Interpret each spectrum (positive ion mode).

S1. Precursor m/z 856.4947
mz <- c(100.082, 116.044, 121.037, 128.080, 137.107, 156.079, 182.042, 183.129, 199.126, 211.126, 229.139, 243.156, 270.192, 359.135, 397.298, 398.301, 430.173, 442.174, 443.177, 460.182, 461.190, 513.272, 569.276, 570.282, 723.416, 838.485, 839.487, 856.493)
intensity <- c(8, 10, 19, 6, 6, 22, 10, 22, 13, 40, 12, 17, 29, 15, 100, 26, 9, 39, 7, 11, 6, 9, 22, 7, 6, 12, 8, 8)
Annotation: Losses from the precursor: H2O to 838.485. By mass alone: 137.107 C8H13N2+. tR 170 s.

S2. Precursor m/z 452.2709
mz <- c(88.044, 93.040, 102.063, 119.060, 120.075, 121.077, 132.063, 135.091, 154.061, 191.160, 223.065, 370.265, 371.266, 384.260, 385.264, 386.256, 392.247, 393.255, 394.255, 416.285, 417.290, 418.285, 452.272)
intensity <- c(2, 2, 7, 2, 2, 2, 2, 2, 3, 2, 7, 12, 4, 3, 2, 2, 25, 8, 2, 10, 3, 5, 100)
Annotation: By mass alone: 154.061 C6H8N3O2+, 119.060 C7H7N2+. tR 193 s.

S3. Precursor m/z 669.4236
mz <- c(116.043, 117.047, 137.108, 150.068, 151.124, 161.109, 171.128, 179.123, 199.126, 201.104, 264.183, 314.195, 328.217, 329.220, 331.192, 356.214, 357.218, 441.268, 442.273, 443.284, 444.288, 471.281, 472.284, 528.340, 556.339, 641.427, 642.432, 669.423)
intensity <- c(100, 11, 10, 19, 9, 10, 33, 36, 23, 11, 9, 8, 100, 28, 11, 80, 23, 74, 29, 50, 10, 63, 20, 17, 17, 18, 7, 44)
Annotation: Losses from the precursor: CO to 641.427. By mass alone: 137.108 C8H13N2+. tR 165 s.

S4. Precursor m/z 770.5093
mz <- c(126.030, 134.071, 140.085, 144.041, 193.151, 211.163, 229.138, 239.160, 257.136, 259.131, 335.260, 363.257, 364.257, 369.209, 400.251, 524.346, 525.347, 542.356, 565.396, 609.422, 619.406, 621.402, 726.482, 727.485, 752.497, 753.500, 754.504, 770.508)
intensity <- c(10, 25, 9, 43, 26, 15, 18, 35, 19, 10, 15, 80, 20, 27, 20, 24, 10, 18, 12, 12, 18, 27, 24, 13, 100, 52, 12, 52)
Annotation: Losses from the precursor: H2O to 752.497. By mass alone: 134.071 C7H8N3+. tR 164 s.

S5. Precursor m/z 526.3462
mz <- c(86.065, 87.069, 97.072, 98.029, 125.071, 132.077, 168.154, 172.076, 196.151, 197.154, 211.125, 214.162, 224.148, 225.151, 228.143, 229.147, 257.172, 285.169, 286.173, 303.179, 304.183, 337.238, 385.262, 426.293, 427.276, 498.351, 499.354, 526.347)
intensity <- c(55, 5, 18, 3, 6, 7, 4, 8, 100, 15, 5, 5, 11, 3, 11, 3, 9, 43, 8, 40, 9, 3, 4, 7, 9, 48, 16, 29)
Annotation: Losses from the precursor: CO to 498.351. By mass alone: 125.071 C6H9N2O+. tR 156 s.

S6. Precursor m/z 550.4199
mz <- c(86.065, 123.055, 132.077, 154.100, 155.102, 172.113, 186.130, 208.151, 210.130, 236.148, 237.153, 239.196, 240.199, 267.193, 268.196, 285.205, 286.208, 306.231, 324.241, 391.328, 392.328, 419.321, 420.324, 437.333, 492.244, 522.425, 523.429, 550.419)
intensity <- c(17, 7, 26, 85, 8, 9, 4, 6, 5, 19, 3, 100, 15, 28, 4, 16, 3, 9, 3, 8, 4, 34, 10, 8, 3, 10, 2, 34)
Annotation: By mass alone: 172.113 C12H14N+, 123.055 C6H7N2O+. tR 197 s.

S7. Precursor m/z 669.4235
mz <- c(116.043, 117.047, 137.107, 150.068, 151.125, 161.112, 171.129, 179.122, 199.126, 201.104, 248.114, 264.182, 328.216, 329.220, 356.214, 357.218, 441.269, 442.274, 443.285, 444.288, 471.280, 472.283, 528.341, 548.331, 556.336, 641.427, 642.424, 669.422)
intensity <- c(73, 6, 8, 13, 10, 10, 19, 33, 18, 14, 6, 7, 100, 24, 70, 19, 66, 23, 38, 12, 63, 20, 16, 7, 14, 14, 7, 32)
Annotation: Losses from the precursor: CO to 641.427. By mass alone: 137.107 C8H13N2+. tR 162 s.

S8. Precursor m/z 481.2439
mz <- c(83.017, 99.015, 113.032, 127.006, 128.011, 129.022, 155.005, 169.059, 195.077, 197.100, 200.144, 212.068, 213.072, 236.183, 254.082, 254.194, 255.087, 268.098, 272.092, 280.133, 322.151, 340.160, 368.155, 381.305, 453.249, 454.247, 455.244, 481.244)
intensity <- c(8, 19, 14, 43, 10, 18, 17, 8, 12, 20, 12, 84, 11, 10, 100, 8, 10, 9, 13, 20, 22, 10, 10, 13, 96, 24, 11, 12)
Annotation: Losses from the precursor: CO to 453.249. tR 155 s.

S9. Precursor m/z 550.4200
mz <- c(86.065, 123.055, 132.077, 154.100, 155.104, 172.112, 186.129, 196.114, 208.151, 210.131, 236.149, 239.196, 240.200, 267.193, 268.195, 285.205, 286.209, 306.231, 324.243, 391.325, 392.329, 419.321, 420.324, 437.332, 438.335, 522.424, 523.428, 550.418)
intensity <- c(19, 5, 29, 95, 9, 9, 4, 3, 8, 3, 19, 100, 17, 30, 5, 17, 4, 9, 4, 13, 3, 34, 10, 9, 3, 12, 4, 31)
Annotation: Losses from the precursor: CO to 522.424. By mass alone: 172.112 C12H14N+. tR 200 s.

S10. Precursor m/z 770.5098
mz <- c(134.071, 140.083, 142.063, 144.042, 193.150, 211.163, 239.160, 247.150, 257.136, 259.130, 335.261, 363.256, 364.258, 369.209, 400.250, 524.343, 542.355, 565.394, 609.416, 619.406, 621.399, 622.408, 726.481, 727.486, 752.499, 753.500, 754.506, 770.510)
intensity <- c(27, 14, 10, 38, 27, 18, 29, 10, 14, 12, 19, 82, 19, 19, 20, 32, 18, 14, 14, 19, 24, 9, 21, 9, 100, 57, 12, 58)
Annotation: Losses from the precursor: H2O to 752.499. By mass alone: 134.071 C7H8N3+. tR 163 s.

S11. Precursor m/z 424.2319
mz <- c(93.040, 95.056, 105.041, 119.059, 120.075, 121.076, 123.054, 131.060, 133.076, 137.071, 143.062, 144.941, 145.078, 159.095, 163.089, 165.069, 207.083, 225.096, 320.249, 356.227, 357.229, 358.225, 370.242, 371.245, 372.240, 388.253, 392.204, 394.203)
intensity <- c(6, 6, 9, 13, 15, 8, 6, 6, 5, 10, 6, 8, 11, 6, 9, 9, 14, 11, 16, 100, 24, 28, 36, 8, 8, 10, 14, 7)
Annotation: By mass alone: 137.071 C7H9N2O+, 133.076 C8H9N2+, 131.060 C8H7N2+, 121.076 C7H9N2+. tR 174 s.

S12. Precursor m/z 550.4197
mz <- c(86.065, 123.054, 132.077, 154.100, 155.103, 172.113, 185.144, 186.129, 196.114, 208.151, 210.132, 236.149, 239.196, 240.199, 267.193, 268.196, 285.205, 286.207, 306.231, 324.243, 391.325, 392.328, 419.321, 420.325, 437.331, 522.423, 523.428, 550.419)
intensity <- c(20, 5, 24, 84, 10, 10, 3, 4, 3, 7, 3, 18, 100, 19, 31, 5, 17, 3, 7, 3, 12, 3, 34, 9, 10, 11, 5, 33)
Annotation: Losses from the precursor: CO to 522.423. By mass alone: 172.113 C12H14N+. tR 198 s.

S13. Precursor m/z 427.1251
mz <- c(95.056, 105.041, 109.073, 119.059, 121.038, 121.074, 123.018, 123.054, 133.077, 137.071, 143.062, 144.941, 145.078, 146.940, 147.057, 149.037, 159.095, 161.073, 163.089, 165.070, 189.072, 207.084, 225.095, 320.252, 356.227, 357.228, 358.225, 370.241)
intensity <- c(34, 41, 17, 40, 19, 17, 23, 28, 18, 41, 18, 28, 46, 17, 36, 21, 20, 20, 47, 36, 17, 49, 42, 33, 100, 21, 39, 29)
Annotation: By mass alone: 137.071 C7H9N2O+. tR 172 s.

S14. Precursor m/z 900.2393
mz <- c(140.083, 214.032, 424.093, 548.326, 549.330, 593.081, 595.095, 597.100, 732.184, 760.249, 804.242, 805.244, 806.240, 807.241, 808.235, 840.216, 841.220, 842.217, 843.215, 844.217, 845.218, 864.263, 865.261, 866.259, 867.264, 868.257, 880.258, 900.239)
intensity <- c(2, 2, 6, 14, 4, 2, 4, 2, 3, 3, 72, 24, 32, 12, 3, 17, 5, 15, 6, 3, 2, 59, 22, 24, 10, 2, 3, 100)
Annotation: Losses from the precursor: HCl to 864.263, C2H4O2 to 840.216. tR 158 s.

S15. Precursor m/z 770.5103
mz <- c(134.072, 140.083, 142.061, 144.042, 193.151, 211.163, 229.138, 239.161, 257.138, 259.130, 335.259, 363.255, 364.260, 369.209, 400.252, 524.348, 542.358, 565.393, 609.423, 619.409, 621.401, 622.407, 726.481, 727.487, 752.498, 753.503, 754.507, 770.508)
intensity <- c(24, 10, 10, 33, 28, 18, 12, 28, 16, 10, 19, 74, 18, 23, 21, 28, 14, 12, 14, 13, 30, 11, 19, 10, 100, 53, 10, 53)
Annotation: Losses from the precursor: H2O to 752.498. By mass alone: 142.061 C5H8N3O2+. tR 161 s.

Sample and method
Organism: Moorena bouillonii
Mass spectrometer: impact HD
This injection: material: cyanobacterial biomass; setting: American Samoa; shrimp association: shrimp; extract: dichloromethane-methanol (2:1); latitude and longitude as deposited: 14.33 S, 170.80 W
Dataset: Moorena bouillonii extracts
